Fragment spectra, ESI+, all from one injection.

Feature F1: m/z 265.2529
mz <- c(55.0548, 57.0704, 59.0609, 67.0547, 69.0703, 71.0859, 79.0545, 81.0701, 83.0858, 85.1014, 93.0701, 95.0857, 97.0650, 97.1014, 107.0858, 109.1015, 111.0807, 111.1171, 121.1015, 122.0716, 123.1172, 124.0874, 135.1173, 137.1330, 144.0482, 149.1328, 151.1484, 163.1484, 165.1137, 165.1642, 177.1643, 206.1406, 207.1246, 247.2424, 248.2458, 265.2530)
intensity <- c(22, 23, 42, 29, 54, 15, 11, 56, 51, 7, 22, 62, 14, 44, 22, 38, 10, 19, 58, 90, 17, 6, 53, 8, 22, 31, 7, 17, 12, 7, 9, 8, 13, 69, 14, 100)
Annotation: The ion is C18H33O+. Confidence 0.99.
Peak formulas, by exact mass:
  m/z 55.0548 C4H7+
  m/z 57.0704 C4H9+
  m/z 67.0547 C5H7+
  m/z 69.0703 C5H9+
  m/z 71.0859 C5H11+
  m/z 79.0545 C6H7+
  m/z 81.0701 C6H9+
  m/z 83.0858 C6H11+
  m/z 85.1014 C6H13+
  m/z 93.0701 C7H9+
  m/z 95.0857 C7H11+
  m/z 97.0650 C6H9O+
  m/z 97.1014 C7H13+
  m/z 107.0858 C8H11+
  m/z 109.1015 C8H13+
  m/z 111.0807 C7H11O+
  m/z 111.1171 C8H15+
  m/z 121.1015 C9H13+
  m/z 123.1172 C9H15+
  m/z 135.1173 C10H15+
  m/z 137.1330 C10H17+
  m/z 149.1328 C11H17+
  m/z 151.1484 C11H19+
  m/z 163.1484 C12H19+
  m/z 165.1642 C12H21+
  m/z 177.1643 C13H21+ loss of C5H12O
  m/z 247.2424 C18H31+ loss of H2O
  m/z 265.2530 C18H33O+ precursor

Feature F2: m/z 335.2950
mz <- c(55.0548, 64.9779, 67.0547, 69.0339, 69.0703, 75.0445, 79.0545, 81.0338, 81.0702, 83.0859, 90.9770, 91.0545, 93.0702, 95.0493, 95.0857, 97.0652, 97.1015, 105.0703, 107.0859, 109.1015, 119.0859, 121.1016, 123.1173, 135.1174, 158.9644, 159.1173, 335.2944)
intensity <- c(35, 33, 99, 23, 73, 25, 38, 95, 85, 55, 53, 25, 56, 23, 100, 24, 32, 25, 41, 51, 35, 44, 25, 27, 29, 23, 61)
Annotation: Tentative composition C22H39O2+. This spectrum alone may not be enough to confirm it. Confidence 0.64.
Peak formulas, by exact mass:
  m/z 55.0548 C4H7+
  m/z 67.0547 C5H7+
  m/z 69.0339 C4H5O+
  m/z 69.0703 C5H9+
  m/z 75.0445 C3H7O2+
  m/z 79.0545 C6H7+
  m/z 81.0338 C5H5O+
  m/z 81.0702 C6H9+
  m/z 83.0859 C6H11+
  m/z 91.0545 C7H7+
  m/z 93.0702 C7H9+
  m/z 95.0493 C6H7O+
  m/z 95.0857 C7H11+
  m/z 97.0652 C6H9O+
  m/z 97.1015 C7H13+
  m/z 105.0703 C8H9+
  m/z 107.0859 C8H11+
  m/z 109.1015 C8H13+
  m/z 119.0859 C9H11+
  m/z 121.1016 C9H13+
  m/z 123.1173 C9H15+
  m/z 135.1174 C10H15+
  m/z 159.1173 C12H15+
  m/z 335.2944 C22H39O2+ precursor

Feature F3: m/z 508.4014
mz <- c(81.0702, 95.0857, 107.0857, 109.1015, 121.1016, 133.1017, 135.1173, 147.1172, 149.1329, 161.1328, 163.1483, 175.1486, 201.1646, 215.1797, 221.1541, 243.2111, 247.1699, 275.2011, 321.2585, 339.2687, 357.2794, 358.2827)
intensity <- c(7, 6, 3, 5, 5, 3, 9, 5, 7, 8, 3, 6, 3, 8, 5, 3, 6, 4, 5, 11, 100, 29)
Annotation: C30H54NO5+; most likely C30H50O5 as [M+NH4]+. No structure assigned. Much of the strong signal is not assigned to this ion.
